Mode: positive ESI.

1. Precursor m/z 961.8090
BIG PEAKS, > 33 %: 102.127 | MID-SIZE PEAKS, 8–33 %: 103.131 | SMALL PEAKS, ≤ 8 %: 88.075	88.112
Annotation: Low-mass fragments fit 102.127 C6H16N+, 88.112 C5H14N+, 88.075 C4H10NO+. No confident formula. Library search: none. CE 27.5.

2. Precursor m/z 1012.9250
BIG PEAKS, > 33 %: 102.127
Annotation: Tentative composition C65H122NO6+. CE 27.5.

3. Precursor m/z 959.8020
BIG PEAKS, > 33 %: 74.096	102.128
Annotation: Ion formula C61H108NaO6+; adduct and structure open. Another ion of the same compound would help confirm this. Much of the strong signal is not assigned to this ion. CE 27.5.

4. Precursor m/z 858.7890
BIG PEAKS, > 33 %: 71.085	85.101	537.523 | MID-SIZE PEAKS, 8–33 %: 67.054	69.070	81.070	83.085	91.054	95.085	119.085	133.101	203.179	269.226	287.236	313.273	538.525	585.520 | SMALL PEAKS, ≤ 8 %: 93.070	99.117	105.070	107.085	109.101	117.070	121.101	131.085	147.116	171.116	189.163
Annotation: Low-mass fragments fit 171.116 C13H15+, 147.116 C11H15+, 133.101 C10H13+, 131.085 C10H11+, 121.101 C9H13+, 119.085 C9H11+, 117.070 C9H9+, 109.101 C8H13+, 107.085 C8H11+, 105.070 C8H9+, 99.117 C7H15+, 95.085 C7H11+, 93.070 C7H9+, 91.054 C7H7+, 85.101 C6H13+, 83.085 C6H11+, 81.070 C6H9+, 71.085 C5H11+, 69.070 C5H9+, 67.054 C5H7+. No confident formula. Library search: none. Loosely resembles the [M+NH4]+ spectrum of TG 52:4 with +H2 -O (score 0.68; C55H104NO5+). CE 27.5.

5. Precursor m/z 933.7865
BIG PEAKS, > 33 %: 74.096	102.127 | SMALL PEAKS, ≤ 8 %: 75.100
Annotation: Tentative composition C59H106NaO6+. This scan alone may not settle the call. Much of the strong signal is not assigned to this ion. CE 27.5.

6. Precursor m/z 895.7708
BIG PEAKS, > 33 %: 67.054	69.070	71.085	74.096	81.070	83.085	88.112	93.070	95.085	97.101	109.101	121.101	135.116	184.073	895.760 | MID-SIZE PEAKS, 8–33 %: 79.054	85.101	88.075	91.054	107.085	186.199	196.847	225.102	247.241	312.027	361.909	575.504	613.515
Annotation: Low-mass fragments fit 135.116 C10H15+, 121.101 C9H13+, 109.101 C8H13+, 107.085 C8H11+, 97.101 C7H13+, 95.085 C7H11+, 93.070 C7H9+, 91.054 C7H7+, 88.112 C5H14N+, 88.075 C4H10NO+, 85.101 C6H13+, 83.085 C6H11+, 81.070 C6H9+, 79.054 C6H7+, 74.096 C4H12N+, 71.085 C5H11+, 69.070 C5H9+, 67.054 C5H7+. No confident formula. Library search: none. CE 27.5.

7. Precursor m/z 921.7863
BIG PEAKS, > 33 %: 67.054 [C5H7+]	69.070 [C5H9+]	81.070 [C6H9+]	88.075	88.112	95.085 [C7H11+]	109.101 [C8H13+] | MID-SIZE PEAKS, 8–33 %: 71.085 [C5H11+]	74.096	79.054 [C6H7+]	83.085 [C6H11+]	85.101 [C6H13+]	89.071	89.115	93.070 [C7H9+]	97.101 [C7H13+]	102.128	107.085 [C8H11+]	121.101 [C9H13+]	123.116 [C9H15+]	135.116 [C10H15+]	577.516 [C35H70NaO4+]	578.518	639.528	921.775 [C58H106NaO6+ precursor]
Annotation: Ion formula C58H106NaO6+; adduct and structure open. Likely class: Glycerolipids. Another ion of the same compound would help confirm this. CE 27.5.

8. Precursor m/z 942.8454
BIG PEAKS, > 33 %: 67.054 [C5H7+]	69.070 [C5H9+]	81.070 [C6H9+]	83.085 [C6H11+]	95.085 [C7H11+]	97.101 [C7H13+]	109.101 [C8H13+]	121.101 [C9H13+]	135.116 [C10H15+]	617.549 [C40H73O4+]	643.565 [C42H75O4+] | MID-SIZE PEAKS, 8–33 %: 71.085 [C5H11+]	74.096	79.054 [C6H7+]	82.945	91.054 [C7H7+]	93.070 [C7H9+]	102.128	105.070 [C8H9+]	107.085 [C8H11+]	123.116 [C9H15+]	131.085 [C10H11+]	133.101 [C10H13+]	149.132 [C11H17+]	601.510	615.531	629.548 [C41H73O4+]	645.581 [C42H77O4+]
Annotation: Tentative composition C60H112NO6+. CE 27.5.

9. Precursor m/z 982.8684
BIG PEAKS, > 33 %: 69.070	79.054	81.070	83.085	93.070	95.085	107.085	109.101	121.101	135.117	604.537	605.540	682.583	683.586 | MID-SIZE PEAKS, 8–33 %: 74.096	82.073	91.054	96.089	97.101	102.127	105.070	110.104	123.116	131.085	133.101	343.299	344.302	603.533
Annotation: Ion formula C63H114NO6+; adduct and structure open. Likely class: Glycerolipids. What was isolated is the M+2 isotope of that ion. CE 27.5.

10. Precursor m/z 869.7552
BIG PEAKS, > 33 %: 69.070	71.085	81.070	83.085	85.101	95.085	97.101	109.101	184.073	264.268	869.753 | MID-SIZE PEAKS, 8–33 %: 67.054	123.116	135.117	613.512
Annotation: Low-mass fragments fit 135.117 C10H15+, 123.116 C9H15+, 109.101 C8H13+, 97.101 C7H13+, 95.085 C7H11+, 85.101 C6H13+, 83.085 C6H11+, 81.070 C6H9+, 71.085 C5H11+, 69.070 C5H9+, 67.054 C5H7+. No confident formula. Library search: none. CE 27.5.

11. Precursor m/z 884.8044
BIG PEAKS, > 33 %: 69.070 [C5H9+]	71.085 [C5H11+]	83.085 [C6H11+]	85.101 [C6H13+]	537.523 [C35H69O3+] | MID-SIZE PEAKS, 8–33 %: 67.054 [C5H7+]	81.070 [C6H9+]	91.054 [C7H7+]	93.070 [C7H9+]	95.085 [C7H11+]	97.101 [C7H13+]	109.101 [C8H13+]	111.116 [C8H15+]	117.070 [C9H9+]	121.101 [C9H13+]	131.086 [C10H11+]	269.225 [C20H29+]	287.235	563.538 [C37H71O3+] | SMALL PEAKS, ≤ 8 %: 107.085 [C8H11+]	119.085 [C9H11+]	133.101 [C10H13+]	135.116 [C10H15+]	171.117 [C13H15+]	201.163 [C15H21+]	203.179 [C15H23+]	313.273 [C19H37O3+]	611.537 [C41H71O3+]
Annotation: Tentative composition C57H106NO5+. CE 27.5.

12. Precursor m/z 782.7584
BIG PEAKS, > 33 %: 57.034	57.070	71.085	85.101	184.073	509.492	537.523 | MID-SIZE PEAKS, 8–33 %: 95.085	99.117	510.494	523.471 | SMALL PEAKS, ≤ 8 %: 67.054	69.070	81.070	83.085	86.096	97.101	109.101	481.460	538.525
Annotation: Low-mass fragments fit 109.101 C8H13+, 99.117 C7H15+, 95.085 C7H11+, 86.096 C5H12N+, 85.101 C6H13+, 83.085 C6H11+, 81.070 C6H9+, 71.085 C5H11+, 69.070 C5H9+, 57.070 C4H9+, 57.034 C3H5O+. No confident formula. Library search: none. CE 27.5.

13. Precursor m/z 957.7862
BIG PEAKS, > 33 %: 67.054 [C5H7+]	69.070 [C5H9+]	71.085 [C5H11+]	74.096	79.054 [C6H7+]	81.070 [C6H9+]	83.085 [C6H11+]	91.054 [C7H7+]	93.070 [C7H9+]	95.085 [C7H11+]	97.101 [C7H13+]	102.127	109.101 [C8H13+]	119.085 [C9H11+]	121.101 [C9H13+]	607.556 | MID-SIZE PEAKS, 8–33 %: 82.073	85.101 [C6H13+]	96.089	105.070 [C8H9+]	107.085 [C8H11+]	131.085 [C10H11+]	133.101 [C10H13+]	135.116 [C10H15+]	606.552	608.557	655.556	656.560
Annotation: Tentative composition C61H106NaO6+. CE 27.5.

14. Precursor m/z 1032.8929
BIG PEAKS, > 33 %: 79.054 [C6H7+]	81.070 [C6H9+]	83.085 [C6H11+]	91.054 [C7H7+]	93.070 [C7H9+]	95.085 [C7H11+]	105.070 [C8H9+]	107.085 [C8H11+]	109.101 [C8H13+]	119.085 [C9H11+]	121.101 [C9H13+]	131.085 [C10H11+]	135.116 [C10H15+] | MID-SIZE PEAKS, 8–33 %: 97.101 [C7H13+]	102.128	123.117 [C9H15+]	133.101 [C10H13+]	145.101 [C11H13+]	603.531	733.608
Annotation: Tentative composition C67H118NO6+. CE 27.5.

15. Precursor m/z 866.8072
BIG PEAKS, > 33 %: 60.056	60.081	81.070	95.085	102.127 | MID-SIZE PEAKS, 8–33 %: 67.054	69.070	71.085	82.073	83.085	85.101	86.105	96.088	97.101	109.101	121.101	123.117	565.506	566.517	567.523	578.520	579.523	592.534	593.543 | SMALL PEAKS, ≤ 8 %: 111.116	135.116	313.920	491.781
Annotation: Tentative composition C54H106NO6+. Likely class: Glycerolipids. What was isolated is the M+2 isotope of that ion. CE 27.5.
